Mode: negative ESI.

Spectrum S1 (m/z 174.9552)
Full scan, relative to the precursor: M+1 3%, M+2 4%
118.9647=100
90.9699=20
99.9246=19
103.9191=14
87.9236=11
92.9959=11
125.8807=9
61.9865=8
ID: Reads as inorganic or metal-containing ion. RT 29 s. CE 60.

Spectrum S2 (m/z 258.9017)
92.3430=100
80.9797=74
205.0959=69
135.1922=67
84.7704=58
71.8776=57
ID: Reads as inorganic or metal-containing ion. This scan alone may not settle the call. RT 32 s. CE 60.

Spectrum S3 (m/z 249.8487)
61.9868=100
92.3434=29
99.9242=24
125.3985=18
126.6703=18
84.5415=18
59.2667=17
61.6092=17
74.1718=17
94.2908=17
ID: Reads as inorganic or metal-containing ion. This scan alone may not settle the call. RT 21 s. CE 60.

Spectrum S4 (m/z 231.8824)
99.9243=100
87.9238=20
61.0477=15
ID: Reads as inorganic or metal-containing ion. This scan alone may not settle the call. RT 43 s. CE 60.

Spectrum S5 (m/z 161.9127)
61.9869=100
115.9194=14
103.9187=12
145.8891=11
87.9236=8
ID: Reads as inorganic or metal-containing ion. The spectrum may be mixed. RT 40 s. CE 60.

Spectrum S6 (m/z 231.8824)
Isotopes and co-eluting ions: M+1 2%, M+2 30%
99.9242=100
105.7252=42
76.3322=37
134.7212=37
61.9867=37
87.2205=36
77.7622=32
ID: Reads as inorganic or metal-containing ion. This scan alone may not settle the call. RT 27 s. CE 60.

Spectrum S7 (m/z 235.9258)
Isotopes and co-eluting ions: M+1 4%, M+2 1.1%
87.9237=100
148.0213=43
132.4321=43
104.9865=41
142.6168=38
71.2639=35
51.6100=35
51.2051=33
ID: Reads as inorganic or metal-containing ion. This scan alone may not settle the call. RT 38 s. CE 60.

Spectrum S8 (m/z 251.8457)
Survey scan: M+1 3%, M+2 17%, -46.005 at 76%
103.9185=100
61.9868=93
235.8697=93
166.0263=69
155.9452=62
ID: Reads as inorganic or metal-containing ion. RT 34 s. CE 60.

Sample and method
Organism or sample type: Rattus norvegicus
Acquired on: Thermo Q Exactive Orbitrap
Treatment: normal saline (CCl4 model control)
Health: CCl4-induced liver fibrosis
Material: feces
Time: 2 weeks
This injection: sample source: normal saline; chromatography: Reversed phase; ACQUITY UPLC HSS T3 (100 x 2.1mm, 1.8um)
Study: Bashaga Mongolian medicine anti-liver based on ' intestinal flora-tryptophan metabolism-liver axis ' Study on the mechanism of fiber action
